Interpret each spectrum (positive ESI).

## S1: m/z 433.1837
433.1855 = 100 "C23H29O8+ precursor"; 415.2118 = 17; 215.1063 = 15 "C14H15O2+"; 355.1520 = 13 "C21H23O5+ (C2H6O3 lost)"; 369.1641 = 12; 397.2003 = 9; 295.1311 = 8 "C19H19O3+ (C4H10O5 lost)"; 159.0801 = 8 "C11H11O+"; 119.0852 = 8 "C9H11+"; 173.0959 = 8 "C12H13O+"; 225.1270 = 8 "C16H17O+"; 135.0798 = 8 "C9H11O+"; 149.0955 = 7 "C10H13O+"; 415.1698 = 7
Result: The ion is C23H29O8+. It comes off at 404 s.

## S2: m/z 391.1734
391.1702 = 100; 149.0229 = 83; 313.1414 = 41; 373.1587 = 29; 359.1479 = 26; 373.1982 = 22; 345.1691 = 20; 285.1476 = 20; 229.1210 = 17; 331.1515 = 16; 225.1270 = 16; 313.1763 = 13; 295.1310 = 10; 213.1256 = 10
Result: Losses from the precursor: CH4O to 359.1479, CH2O2 to 345.1691, C6H10O5 to 229.1210. It comes off at 413 s.

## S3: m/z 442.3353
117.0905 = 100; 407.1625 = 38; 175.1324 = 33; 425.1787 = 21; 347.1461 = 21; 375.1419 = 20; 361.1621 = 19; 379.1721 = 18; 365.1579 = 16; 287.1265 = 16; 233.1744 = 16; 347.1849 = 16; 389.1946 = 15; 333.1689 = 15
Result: Likely PPG (7), CC(O)COC(C)COC(C)COC(C)COC(C)COC(C)COC(C)CO or a close isomer (C21H44O8, [M+NH4]+). Some main peaks are unassigned, so the spectrum may be mixed. It comes off at 423 s.

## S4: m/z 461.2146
461.2193 = 100 "C25H33O8+ precursor"; 189.0903 = 23 "C12H13O2+"; 443.2044 = 21 "C25H31O7+ (H2O lost)"; 173.0952 = 20 "C12H13O+"; 253.1206 = 18 "C17H17O2+"; 81.0697 = 18 "C6H9+"; 323.0897 = 17; 147.0800 = 16 "C10H11O+"; 123.0798 = 16 "C8H11O+"; 217.1205 = 16 "C14H17O2+"; 135.0795 = 15 "C9H11O+"; 351.1206 = 15; 323.1609 = 14; 205.0847 = 14 "C12H13O3+"
Result: Likely formula C25H32O8 ([M+H]+, ion C25H33O8+). It comes off at 425 s.

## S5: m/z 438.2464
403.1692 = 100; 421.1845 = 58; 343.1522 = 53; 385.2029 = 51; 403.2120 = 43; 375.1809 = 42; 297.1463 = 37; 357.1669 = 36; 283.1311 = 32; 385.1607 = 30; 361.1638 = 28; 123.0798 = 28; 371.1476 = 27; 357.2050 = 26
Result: Likely formula C23H32O7 ([M+NH4]+, ion C23H36NO7+). It comes off at 426 s.

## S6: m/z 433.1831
433.1822 = 100 "C23H29O8+ precursor"; 415.2112 = 17; 107.0853 = 14 "C8H11+"; 135.0796 = 14 "C9H11O+"; 119.0849 = 12 "C9H11+"; 173.0949 = 8 "C12H13O+"; 337.1768 = 7; 149.0956 = 7 "C10H13O+"; 123.0799 = 7 "C8H11O+"; 147.0794 = 6 "C10H11O+"; 415.1686 = 6; 225.1273 = 6 "C16H17O+"; 355.1533 = 6 "C21H23O5+ (C2H6O3 lost)"; 227.1060 = 6 "C15H15O2+"
Result: Best ion formula, uncertain: C23H29O8+. It comes off at 428 s.

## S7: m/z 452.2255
417.1872 = 100; 435.2025 = 55; 389.1946 = 40 "C22H29O6+ (CH5NO2 lost)"; 399.1781 = 38 "C23H27O6+ (2 H2O + NH3 lost)"; 357.1676 = 35 "C21H25O5+ (C2H9NO3 lost)"; 371.1832 = 34 "C22H27O5+ (CH7NO3 lost)"; 385.1632 = 31 "C22H25O6+ (CH9NO2 lost)"; 399.2177 = 30; 315.1579 = 29 "C19H23O4+ (C4H11NO4 lost)"; 161.0954 = 28 "C11H13O+"; 135.0800 = 28 "C9H11O+"; 325.1418 = 26 "C20H21O4+ (C3H13NO4 lost)"; 311.1631 = 25 "C20H23O3+ (C3H11NO5 lost)"; 389.1541 = 24
Result: Likely formula C23H30O8 ([M+NH4]+, ion C23H34NO8+). It comes off at 430 s.

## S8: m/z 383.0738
383.0734 = 100 "C20H20BrN2O+ precursor"; 289.1320 = 74 "C19H17N2O+ (CH3Br lost)"; 303.1479 = 10 "C20H19N2O+ (HBr lost)"; 288.1238 = 5; 348.1879 = 2; 173.0955 = 2; 227.1062 = 2; 203.1050 = 2; 366.1595 = 2; 365.1706 = 2; 175.0744 = 2; 231.1378 = 1; 273.1115 = 1; 287.1261 = 1
Result: Best ion formula, uncertain: C20H20BrN2O+. A better scan would help confirm this. It comes off at 431 s.

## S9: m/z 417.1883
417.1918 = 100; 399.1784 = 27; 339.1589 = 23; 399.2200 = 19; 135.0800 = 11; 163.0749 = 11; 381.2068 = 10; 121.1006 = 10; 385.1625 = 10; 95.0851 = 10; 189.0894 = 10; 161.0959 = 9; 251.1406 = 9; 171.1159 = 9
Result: Losses from the precursor: H2O to 399.1784, CH4O to 385.1625. Small ions: 171.1159 C13H15+, 135.0800 C9H11O+, 121.1006 C9H13+, 95.0851 C7H11+. It comes off at 437 s.

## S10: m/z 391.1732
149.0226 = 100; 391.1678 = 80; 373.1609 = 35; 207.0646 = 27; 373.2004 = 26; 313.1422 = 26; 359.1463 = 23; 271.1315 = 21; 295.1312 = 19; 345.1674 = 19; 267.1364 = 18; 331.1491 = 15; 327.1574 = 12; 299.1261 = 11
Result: Losses from the precursor: CH4O to 359.1463, CH2O2 to 345.1674, CH2O2 + H2O to 327.1574. It comes off at 440 s.

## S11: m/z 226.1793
226.1793 = 100 "C13H24NO2+ precursor"; 180.1739 = 67 "C12H22N+ (CH2O2 lost)"; 162.0067 = 61; 84.9594 = 41; 163.1475 = 34 "C12H19+ (CH5NO2 lost)"; 81.0697 = 22 "C6H9+ (C7H15NO2 lost)"; 143.9960 = 22; 95.0852 = 21 "C7H11+ (C6H13NO2 lost)"; 83.0853 = 21 "C6H11+ (C7H13NO2 lost)"; 121.1006 = 15 "C9H13+ (C4H11NO2 lost)"; 97.1008 = 14 "C7H13+ (C6H11NO2 lost)"; 107.0850 = 14 "C8H11+ (C5H13NO2 lost)"; 181.1582 = 11 "C12H21O+ (CH3NO lost)"; 198.1842 = 11 "C12H24NO+ (CO lost)"
Result: Best ion formula, uncertain: C13H24NO2+. It comes off at 442 s.

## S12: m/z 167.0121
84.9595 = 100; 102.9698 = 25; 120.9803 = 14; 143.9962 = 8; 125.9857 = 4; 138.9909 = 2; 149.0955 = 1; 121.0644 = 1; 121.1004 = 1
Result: Reads as inorganic or metal-containing ion. It comes off at 446 s.

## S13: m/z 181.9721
181.9722 = 100 "C7H4NOS2+ precursor"; 153.9774 = 73 "C6H4NS2+ (CO lost)"; 122.0055 = 9 "C6H4NS+ (COS lost)"; 110.0054 = 6 "C5H4NS+ (C2OS lost)"; 96.0440 = 4; 134.0055 = 3; 152.0159 = 3; 138.0005 = 3; 78.0338 = 2; 158.9720 = 1
Result: Likely formula C7H3NOS2 ([M+H]+, ion C7H4NOS2+). It comes off at 453 s.

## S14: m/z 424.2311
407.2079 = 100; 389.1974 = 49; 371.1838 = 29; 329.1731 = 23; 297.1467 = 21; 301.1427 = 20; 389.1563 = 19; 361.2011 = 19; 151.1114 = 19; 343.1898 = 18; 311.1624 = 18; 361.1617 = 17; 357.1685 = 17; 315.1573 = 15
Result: Likely formula C22H30O7 ([M+NH4]+, ion C22H34NO7+). It comes off at 456 s.

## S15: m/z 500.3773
117.0906 = 100 "C6H13O2+"; 175.1323 = 34 "C9H19O3+"; 233.1743 = 12 "C12H25O4+"; 115.0747 = 8 "C6H11O2+"; 135.0804 = 4; 109.0648 = 4; 447.3487 = 3; 483.3524 = 3; 121.1005 = 3; 123.0801 = 3; 147.0804 = 3; 207.1010 = 3; 468.1710 = 3; 161.0945 = 3
Result: [M+NH4]+ of C24H50O9, probably PPG (8), CC(O)COC(C)COC(C)COC(C)COC(C)COC(C)COC(C)COC(C)CO. Likely class: Organooxygen compounds. It comes off at 458 s.
Chance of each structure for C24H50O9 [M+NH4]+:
  PPG (8), CC(O)COC(C)COC(C)COC(C)COC(C)COC(C)COC(C)COC(C)CO 0.74
  OCCCOCCCOCCCOCCCOCCCOCCCOCCCOCCCO 0.05
  CC(O)COC(C)COC(C)COC(C)COCC(C)OCC(C)OCC(C)OCC(C)O 0.04
  none of these 0.17

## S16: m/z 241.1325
91.0539 = 100 "C7H7+ (C8H10N2O lost)"; 241.1327 = 37 "C15H17N2O+ precursor"; 120.0803 = 21 "C8H10N+ (C7H7NO lost)"; 163.0861 = 5 "C9H11N2O+ (C6H6 lost)"; 181.1000 = 4 "C14H13+ (CH4N2O lost)"; 108.0802 = 2; 106.0647 = 2
Result: [M+H]+ of C15H16N2O; best candidate, uncertain: 1,3-Dibenzylurea, O=C(NCc1ccccc1)NCc1ccccc1. Likely class: Benzene and substituted derivatives. It comes off at 472 s.
Chance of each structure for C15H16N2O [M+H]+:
  1,3-Dibenzylurea, O=C(NCc1ccccc1)NCc1ccccc1 0.52
  none of these 0.48

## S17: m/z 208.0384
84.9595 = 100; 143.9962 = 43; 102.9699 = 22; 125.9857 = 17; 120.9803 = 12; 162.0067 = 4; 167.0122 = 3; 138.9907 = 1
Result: Reads as calcium adduct ion (CaC7H10N3O2+). It comes off at 473 s.

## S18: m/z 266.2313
115.1112 = 100 "C7H15O+ from *C(C)COCCCC"; 173.1528 = 99 "C10H21O2+ from *C(C)COC(C)COCCCC"; 249.2051 = 74 "C13H29O4+ (NH3 lost)"; 117.0903 = 33 "C6H13O2+ from *CC(C)OCC(C)O"; 122.8367 = 6
Result: [M+NH4]+ of C13H28O4, probably Tri(propylene glycol) butyl ether, CCCCOCC(C)OCC(C)OCC(C)O. Likely class: Organooxygen compounds. It comes off at 481 s.
Chance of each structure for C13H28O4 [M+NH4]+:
  Tri(propylene glycol) butyl ether, CCCCOCC(C)OCC(C)OCC(C)O 0.71
  3-[3-(3-butoxypropoxy)propoxy]propan-1-ol, CCCCOCCCOCCCOCCCO 0.08
  none of these 0.21

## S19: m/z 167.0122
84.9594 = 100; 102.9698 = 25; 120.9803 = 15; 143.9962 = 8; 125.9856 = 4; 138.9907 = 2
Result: Reads as inorganic or metal-containing ion. It comes off at 482 s.

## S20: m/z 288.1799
288.1801 = 100 "C15H30NS2+ precursor"; 172.1147 = 17 "C9H18NS+ (C6H12S lost)"; 116.0524 = 13 "C5H10NS+ (C10H20S lost)"; 206.1023 = 9 "C9H20NS2+ (C6H10 lost)"; 91.0539 = 4 "C7H7+ (C8H23NS2 lost)"; 83.0854 = 1 "C6H11+"; 181.1000 = 1; 200.1421 = 1; 122.9291 = 1; 129.9668 = 1; 150.1773 = 1
Result: Likely formula C15H29NS2 ([M+H]+, ion C15H30NS2+). It comes off at 489 s.
Chance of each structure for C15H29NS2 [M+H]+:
  cyclohexyl N,N-dibutylcarbamodithioate, CCCCN(CCCC)C(=S)SC1CCCCC1 0.46
  none of these 0.54

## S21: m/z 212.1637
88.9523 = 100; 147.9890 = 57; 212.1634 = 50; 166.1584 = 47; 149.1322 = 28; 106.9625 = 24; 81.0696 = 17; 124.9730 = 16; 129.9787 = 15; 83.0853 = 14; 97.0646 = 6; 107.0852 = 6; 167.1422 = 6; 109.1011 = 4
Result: The ion is C12H22NO2+. A better scan would help confirm this. Some main peaks are unassigned, so the spectrum may be mixed. It comes off at 496 s.

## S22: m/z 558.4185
117.0905 = 100 "C6H13O2+"; 175.1322 = 33 "C9H19O3+"; 233.1742 = 14 "C12H25O4+"; 115.0748 = 10 "C6H11O2+"; 541.3896 = 4; 107.0848 = 4; 101.0960 = 3; 444.0114 = 3; 131.9359 = 2; 215.1485 = 2; 85.9714 = 2
Result: [M+NH4]+ of C27H56O10; best candidate, uncertain: PPG (9), CC(O)COC(C)COC(C)COC(C)COC(C)COC(C)COC(C)COC(C)COC(C)CO. Likely class: Organooxygen compounds. It comes off at 500 s.
Chance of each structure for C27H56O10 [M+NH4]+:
  PPG (9), CC(O)COC(C)COC(C)COC(C)COC(C)COC(C)COC(C)COC(C)COC(C)CO 0.66
  none of these 0.34

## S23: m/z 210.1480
83.0490 = 100 "C5H7O+ (C7H13NO lost)"; 210.1480 = 39 "C12H20NO2+ precursor"; 86.9555 = 16; 145.9921 = 8; 146.0292 = 8; 84.9596 = 8; 128.0702 = 7 "C6H10NO2+ (C6H10 lost)"; 86.9637 = 7; 100.1118 = 7 "C6H14N+ (C6H6O2 lost)"; 83.0853 = 4 "C6H11+ (C6H9NO2 lost)"; 104.9660 = 4; 168.0755 = 2; 151.0382 = 2; 146.0018 = 2
Result: Best ion formula, uncertain: C12H20NO2+. A better scan would help confirm this. It comes off at 501 s.

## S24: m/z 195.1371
130.9885 = 100; 136.0470 = 89; 109.1007 = 73 "C8H13+ (C4H6O2 lost)"; 177.1629 = 55; 149.1315 = 51 "C11H17+ (CH2O2 lost)"; 112.9780 = 47; 111.0803 = 43 "C7H11O+ (C5H8O lost)"; 95.0852 = 40 "C7H11+ (C5H8O2 lost)"; 167.1427 = 38 "C11H19O+ (CO lost)"; 139.0746 = 34 "C8H11O2+ (C4H8 lost)"; 195.1374 = 32 "C12H19O2+ precursor"; 107.0851 = 29 "C8H11+ (C4H8O2 lost)"; 121.1007 = 27 "C9H13+ (C3H6O2 lost)"; 135.1160 = 24 "C10H15+ (C2H4O2 lost)"
Result: The ion is C12H19O2+. It comes off at 505 s.

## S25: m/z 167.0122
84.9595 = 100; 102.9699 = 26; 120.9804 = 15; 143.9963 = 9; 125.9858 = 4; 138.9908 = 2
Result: Reads as inorganic or metal-containing ion. It comes off at 509 s.

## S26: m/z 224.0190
224.0191 = 100 "C10H10NOS2+ precursor"; 167.9930 = 24 "C7H6NS2+ from *Sc1nc2ccccc2s1"; 182.0086 = 16 "C8H8NS2+ (C2H2O lost)"; 166.9852 = 14 "C7H5NS2+•"; 162.0367 = 13 "C9H8NS+ (CH2OS lost)"; 148.0209 = 11 "C8H6NS+ (C2H4OS lost)"; 181.0006 = 6 "C8H7NS2+•"; 141.9580 = 5; 159.9686 = 5; 113.9633 = 4; 191.0389 = 3 "C10H9NOS+•"; 179.9926 = 3 "C8H6NS2+ (C2H4O lost)"; 190.0314 = 2 "C10H8NOS+ (H2S lost)"; 131.9736 = 2
Result: [M+H]+ of C10H9NOS2, probably 1-(1,3-benzothiazol-2-ylsulfanyl)propan-2-one, CC(=O)CSc1nc2ccccc2s1. Likely class: Benzothiazoles. It comes off at 510 s.
Chance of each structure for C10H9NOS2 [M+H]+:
  1-(1,3-benzothiazol-2-ylsulfanyl)propan-2-one, CC(=O)CSc1nc2ccccc2s1 0.75
  none of these 0.25

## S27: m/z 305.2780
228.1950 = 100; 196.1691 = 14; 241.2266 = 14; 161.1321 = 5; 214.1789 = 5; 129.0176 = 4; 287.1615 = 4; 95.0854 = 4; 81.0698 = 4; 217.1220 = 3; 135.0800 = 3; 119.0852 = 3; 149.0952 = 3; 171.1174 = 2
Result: Tentative formulas, best first: C16H37N2O3+ (58% of fragment height). It comes off at 512 s.

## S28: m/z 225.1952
225.1953 = 100 "C13H25N2O+ precursor"; 100.1116 = 39 "C6H14N+ from *NC1CCCCC1"; 143.1171 = 8 "C7H15N2O+ from *NC(=O)NC1CCCCC1"; 160.9861 = 5; 83.0853 = 4 "C6H11+ from *C1CCCCC1"; 119.9600 = 3; 101.9494 = 3; 137.9707 = 3; 207.1367 = 1; 113.9631 = 1; 159.9682 = 1; 178.9974 = 1; 168.9960 = 1; 149.0241 = 1
Result: [M+H]+ of C13H24N2O, probably Dicyclohexylurea, O=C(NC1CCCCC1)NC1CCCCC1. Likely class: Organic carbonic acids and derivatives. A better scan would help confirm this. It comes off at 513 s.
Chance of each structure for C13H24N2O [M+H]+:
  Dicyclohexylurea, O=C(NC1CCCCC1)NC1CCCCC1 0.79
  none of these 0.21

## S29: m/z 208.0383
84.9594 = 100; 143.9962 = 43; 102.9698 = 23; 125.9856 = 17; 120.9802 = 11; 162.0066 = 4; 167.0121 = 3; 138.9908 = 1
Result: Reads as calcium adduct ion (CaC7H10N3O2+). It comes off at 514 s.

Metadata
Source given for the study: environmental samples
Mass spectrometer: Q Exactive
Method: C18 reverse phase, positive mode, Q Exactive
Extract: solid phase extraction (PPL), methanol
Setting: Amazon rain-forest soil
Material: soil dissolved organic matter
Study: Soil DOM
